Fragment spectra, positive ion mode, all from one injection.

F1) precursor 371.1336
strong (>30%): 74.0970
medium (5-30%): 57.0706 [C4H9+] 147.0799 [C10H11O+] 159.0805 [C11H11O+] 163.0746 173.0959 [C12H13O+ loss of C5H10O8] 189.0914 [C12H13O2+ loss of C5H10O7] 201.0910 [C13H13O2+ loss of C4H10O7] 205.0851 219.1009 229.0851 243.1011 261.1116 289.1072 [C16H17O5+ loss of CH6O4]
Annotation: Ion formula probably C17H23O9+. (p = 0.81). Observed at 3.2 min.

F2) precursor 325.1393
strong (>30%): 74.0970 [C4H12N+]
medium (5-30%): 57.0705 [C4H9+] 109.0649 [C7H9O+] 145.1009 [C11H13+ loss of C4H8N2O6] 159.0799 [C11H11O+ loss of C4H10N2O5] 173.0962 [C12H13O+ loss of C3H8N2O5] 175.0754 [C11H11O2+ loss of C4H10N2O4] 187.0750 [C12H11O2+ loss of C3H10N2O4] 189.0910 [C12H13O2+ loss of C3H8N2O4] 261.1128 279.1302 307.1284 308.1107 325.1384 [C15H21N2O6+ precursor]
Annotation: Ion formula probably C15H21N2O6+. A better scan would help confirm this. (p = 0.71). Observed at 2.9 min.

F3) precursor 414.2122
strong (>30%): 74.0970 [C4H12N+]
medium (5-30%): 57.0705 [C4H9+] 323.2513 341.2622
weak (<5%): 96.0811 189.0912 209.1636 210.1687 223.9756 287.1279 333.0963 333.1345 351.1450 361.1318
Annotation: Ion formula probably C20H32NO8+. (p = 0.51). Observed at 3.0 min.

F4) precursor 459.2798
strong (>30%): 74.0970 89.0601 [C4H9O2+ (piece *CCOCCO)] 133.0859 [C6H13O3+ (piece *CCOCCOCCO)]
medium (5-30%): 57.0707 [C4H9+] 159.0818 [C11H11O+] 177.1121 [C8H17O4+ (piece *CCOCCOCCOCCO)] 303.3374
weak (<5%): 61.0140 75.1002 87.0445 [C4H7O2+] 95.0495 [C6H7O+] 109.0642 [C7H9O+] 213.8499 282.8887
Annotation: [M+H]+ of C20H42O11, probably decaethylene glycol, OCCOCCOCCOCCOCCOCCOCCOCCOCCOCCO. Class: Organooxygen compounds. (p = 0.84). Observed at 3.3 min.
Ranked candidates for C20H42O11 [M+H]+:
- decaethylene glycol, OCCOCCOCCOCCOCCOCCOCCOCCOCCOCCO (84%)
- something else (16%)

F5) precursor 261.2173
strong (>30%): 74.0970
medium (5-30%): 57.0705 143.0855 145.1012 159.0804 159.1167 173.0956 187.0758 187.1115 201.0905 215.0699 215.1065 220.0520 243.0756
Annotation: Low-mass fragments fit 74.0970 C4H12N+, 57.0705 C4H9+. Candidate ion formulas, none certain: C13H29N2O3+ (score 0.12, explains 31%). Observed at 3.4 min.

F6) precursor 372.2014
strong (>30%): 74.0970 [C4H12N+]
medium (5-30%): 57.0706 [C4H9+] 218.0335 319.1180 337.1283
weak (<5%): 218.0600 245.1178 273.1106 291.0886 291.1225 308.1140 309.0960 336.1102 354.1166
Annotation: Ion formula probably C18H30NO7+. A better scan would help confirm this. (p = 0.82). Observed at 3.0 min.

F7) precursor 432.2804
strong (>30%): 89.0602 [C4H9O2+ (piece *CCOCCO)] 133.0860 [C6H13O3+ (piece *CCOCCOCCO)]
medium (5-30%): 74.0970 87.0446 [C4H7O2+] 177.1122 [C8H17O4+ (piece *CCOCCOCCOCCO)]
Annotation: [M+NH4]+ of C18H38O10, probably Nonaethylene glycol, OCCOCCOCCOCCOCCOCCOCCOCCOCCO. Class: Organooxygen compounds. (p = 0.87). Observed at 3.1 min.
Ranked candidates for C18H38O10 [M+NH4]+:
- Nonaethylene glycol, OCCOCCOCCOCCOCCOCCOCCOCCOCCO (87%)
- something else (13%)

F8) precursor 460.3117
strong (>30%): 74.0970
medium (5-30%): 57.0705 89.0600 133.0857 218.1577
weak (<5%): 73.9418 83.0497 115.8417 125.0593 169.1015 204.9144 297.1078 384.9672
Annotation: Low-mass fragments fit 89.0600 C4H9O2+, 74.0970 C4H12N+, 57.0705 C4H9+. Observed at 3.1 min.

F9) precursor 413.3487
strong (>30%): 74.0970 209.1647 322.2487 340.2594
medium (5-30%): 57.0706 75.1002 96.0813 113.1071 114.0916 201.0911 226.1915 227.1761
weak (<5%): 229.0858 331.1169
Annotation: Low-mass fragments fit 114.0916 C6H12NO+, 113.1071 C6H13N2+, 96.0813 C6H10N+, 74.0970 C4H12N+. Observed at 3.1 min.

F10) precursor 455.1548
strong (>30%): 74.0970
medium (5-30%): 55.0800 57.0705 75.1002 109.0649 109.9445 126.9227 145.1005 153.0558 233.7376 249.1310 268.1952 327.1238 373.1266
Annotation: Low-mass fragments fit 109.0649 C7H9O+, 74.0970 C4H12N+, 57.0705 C4H9+. Observed at 3.1 min.

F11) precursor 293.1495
strong (>30%): 293.1495 [C15H21N2O4+ precursor]
medium (5-30%): 131.0858 [C10H11+ loss of C5H10N2O4] 154.0504 [C7H8NO3+ loss of C8H13NO] 159.0808 [C11H11O+ loss of C4H10N2O3] 173.0962 [C12H13O+ loss of C3H8N2O3] 187.0749 [C12H11O2+ loss of C3H10N2O2] 201.0910 [C13H13O2+ loss of C2H8N2O2] 205.0863 [C12H13O3+ loss of C3H8N2O] 230.1176 [C14H16NO2+ loss of CH5NO2] 247.0989 247.1438 248.1285 [C14H18NO3+ loss of CH3NO] 275.0995 275.1382
Annotation: Ion formula probably C15H21N2O4+. A better scan would help confirm this. (p = 0.79). Observed at 2.9 min.
Ranked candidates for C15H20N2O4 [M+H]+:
- Bripiodionen, CC(C)C1OC(=C2C(=O)C(CC(N)=O)N=C2O)C=CC1C (13%)
- something else (87%)

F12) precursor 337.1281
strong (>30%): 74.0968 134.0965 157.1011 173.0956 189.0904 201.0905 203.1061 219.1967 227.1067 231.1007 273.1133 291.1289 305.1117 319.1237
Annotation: Ion formula probably C17H21O7+. A better scan would help confirm this. Observed at 3.1 min.

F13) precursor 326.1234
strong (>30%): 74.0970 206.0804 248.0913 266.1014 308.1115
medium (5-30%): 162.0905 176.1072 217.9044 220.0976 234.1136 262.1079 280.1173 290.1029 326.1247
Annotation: Ion C15H20NO7+, likely [M+H]+ of C15H19NO7; structure open. Observed at 3.2 min.

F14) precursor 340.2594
strong (>30%): 96.0812 [C6H10N+] 114.0916 [C6H12NO+] 209.1649 [C12H21N2O+ loss of C6H13NO2] 227.1754 [C12H23N2O2+ loss of C6H11NO] 322.2487 340.2589 [C18H34N3O3+ precursor]
medium (5-30%): 69.0706 [C5H9+] 74.0970 [C4H12N+] 113.1077 [C6H13N2+] 166.0856 226.1913 [C12H24N3O+ loss of C6H10O2]
weak (<5%): 97.0651 228.1591 322.1314
Annotation: The ion is C18H34N3O3+. Class: Lactams. (p = 0.99). Observed at 3.1 min.

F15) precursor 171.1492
strong (>30%): 72.0450 [C3H6NO+ loss of C6H13N] 83.0860 [C6H11+ loss of C3H8N2O] 89.0714 [C3H9N2O+ loss of C6H10] 171.1493 [C9H19N2O+ precursor]
medium (5-30%): 55.0548 [C4H7+ loss of C5H12N2O] 67.0548 [C5H7+ loss of C4H12N2O] 71.0497 [C4H7O+ loss of C5H12N2] 86.0605 [C4H8NO+ loss of C5H11N] 111.0441 128.0623 143.0854 147.9451 148.9768 156.0935
Annotation: Tentatively 3-Cyclohexyl-1,1-dimethylurea, CN(C)C(=O)NC1CCCCC1 or a related isomer (C9H18N2O, [M+H]+). (p = 0.53). Observed at 2.9 min.
Ranked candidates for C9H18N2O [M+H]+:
- 3-Cyclohexyl-1,1-dimethylurea, CN(C)C(=O)NC1CCCCC1 (49%)
- something else (51%)

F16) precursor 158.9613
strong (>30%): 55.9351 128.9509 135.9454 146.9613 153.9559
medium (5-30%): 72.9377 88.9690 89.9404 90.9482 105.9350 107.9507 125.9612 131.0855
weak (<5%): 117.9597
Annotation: Reads as inorganic or metal-containing ion. (p = 0.80). Observed at 3.3 min.

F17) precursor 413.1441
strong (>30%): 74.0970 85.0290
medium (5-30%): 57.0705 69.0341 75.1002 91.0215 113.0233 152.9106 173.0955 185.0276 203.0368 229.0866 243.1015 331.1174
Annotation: Ion formula probably C19H25O10+. Some main peaks are unassigned, so the spectrum may be mixed. Observed at 3.3 min.

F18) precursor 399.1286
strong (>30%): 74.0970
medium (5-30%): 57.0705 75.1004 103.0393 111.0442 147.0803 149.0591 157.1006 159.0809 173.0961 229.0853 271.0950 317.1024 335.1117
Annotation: Ion formula probably C18H23O10+. A better scan would help confirm this. Some main peaks are unassigned, so the spectrum may be mixed. Observed at 3.1 min.

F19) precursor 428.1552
strong (>30%): 74.0970
medium (5-30%): 57.0706 [C4H9+]
weak (<5%): 109.0652 161.0601 197.0958 215.1073 227.1078 301.1418 303.3295 329.1019 347.1096 365.1245 375.1035 393.1136
Annotation: Ion formula probably C19H26NO10+. This ion alone may not settle the call. (p = 0.81). Observed at 3.2 min.

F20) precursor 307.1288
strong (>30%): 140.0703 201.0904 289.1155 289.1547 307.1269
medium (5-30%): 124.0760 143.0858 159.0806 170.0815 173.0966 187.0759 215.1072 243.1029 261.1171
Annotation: Low-mass fragments fit 170.0815 C8H12NO3+, 143.0858 C11H11+, 124.0760 C7H10NO+. Observed at 3.0 min.

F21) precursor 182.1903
strong (>30%): 182.1904 [C12H24N+ precursor]
medium (5-30%): 83.0861 [C6H11+ loss of C6H13N] 100.1125 [C6H14N+ loss of C6H10]
weak (<5%): 55.0550 [C4H7+ loss of C8H17N] 110.0600 113.9638 116.9662 122.0234 131.9743 136.0013 136.0755 139.9820 140.0703 164.0713
Annotation: The ion is C12H24N+. A better scan would help confirm this. (p = 0.98). Observed at 3.2 min.

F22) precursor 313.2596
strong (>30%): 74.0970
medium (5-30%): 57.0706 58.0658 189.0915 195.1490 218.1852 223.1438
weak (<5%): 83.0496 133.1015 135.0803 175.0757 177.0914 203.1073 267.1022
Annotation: Low-mass fragments fit 74.0970 C4H12N+, 58.0658 C3H8N+. Candidate ion formulas, none certain: C16H33N4O2+ (score 0.10, explains 39%). Observed at 3.0 min.

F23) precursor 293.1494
strong (>30%): 124.0758 [C7H10NO+ loss of C8H11NO3] 293.1499 [C15H21N2O4+ precursor]
medium (5-30%): 122.0600 [C7H8NO+ loss of C8H13NO3] 136.0755 [C8H10NO+ loss of C7H11NO3] 159.0807 [C11H11O+ loss of C4H10N2O3] 159.1173 [C12H15+ loss of C3H6N2O4] 173.0960 [C12H13O+ loss of C3H8N2O3] 187.0753 [C12H11O2+ loss of C3H10N2O2] 187.1118 [C13H15O+ loss of C2H6N2O3] 247.0946 247.1425 248.1275 263.1395 [C14H19N2O3+ loss of CH2O] 275.1385
Annotation: Ion C15H21N2O4+, likely [M+H]+ of C15H20N2O4; structure open. (p = 0.81). Observed at 3.2 min.

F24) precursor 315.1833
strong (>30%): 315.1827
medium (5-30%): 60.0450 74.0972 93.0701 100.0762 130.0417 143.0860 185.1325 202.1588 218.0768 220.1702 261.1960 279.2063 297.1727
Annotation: Precursor loses H2O to 297.1727, HCl to 279.2063. Low-mass fragments fit 143.0860 C11H11+, 100.0762 C5H10NO+, 93.0701 C7H9+, 60.0450 C2H6NO+. Observed at 3.1 min.

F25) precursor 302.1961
strong (>30%): 74.0970 [C4H12N+]
medium (5-30%): 57.0704 [C4H9+] 138.1281 [C9H16N+ loss of C6H12O5] 218.1609
weak (<5%): 93.8940 105.0700 [C8H9+ loss of C7H19NO5] 109.0649 111.0437 135.0811 143.8777 149.0957 163.0748
Annotation: Ion formula probably C15H28NO5+. (p = 0.79). Observed at 3.0 min.

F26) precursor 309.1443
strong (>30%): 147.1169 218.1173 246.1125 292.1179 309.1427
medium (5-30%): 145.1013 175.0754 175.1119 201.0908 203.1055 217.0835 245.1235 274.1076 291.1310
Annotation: Precursor loses NH3 to 292.1179, H2O + NH3 to 274.1076. Low-mass fragments fit 147.1169 C11H15+, 145.1013 C11H13+. Observed at 3.1 min.

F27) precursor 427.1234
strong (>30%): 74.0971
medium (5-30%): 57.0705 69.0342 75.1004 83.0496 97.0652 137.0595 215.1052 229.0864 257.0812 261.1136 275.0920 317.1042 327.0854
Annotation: Low-mass fragments fit 97.0652 C6H9O+, 83.0496 C5H7O+, 74.0971 C4H12N+, 69.0342 C4H5O+, 57.0705 C4H9+. Observed at 3.0 min.

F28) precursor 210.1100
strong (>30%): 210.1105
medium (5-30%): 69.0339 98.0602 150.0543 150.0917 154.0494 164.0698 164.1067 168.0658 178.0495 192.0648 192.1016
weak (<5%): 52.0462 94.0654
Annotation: The ion is C9H17NNaO3+. This ion alone may not settle the call. Observed at 3.4 min.

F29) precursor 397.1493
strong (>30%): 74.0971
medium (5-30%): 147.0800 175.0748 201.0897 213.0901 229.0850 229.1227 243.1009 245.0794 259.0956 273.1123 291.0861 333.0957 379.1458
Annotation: The ion is C19H25O9+. A better scan would help confirm this. Observed at 3.3 min.

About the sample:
Source given for the study: environmental samples
Mass spectrometer: Q Exactive
Setting: CTD cast seawater
Method: LC-MS/MS positive mode, Q Exactive
Material: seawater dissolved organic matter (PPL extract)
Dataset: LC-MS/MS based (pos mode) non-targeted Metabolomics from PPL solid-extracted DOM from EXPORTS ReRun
Keywords: dom, EXPORTS, Marine Metabolomics
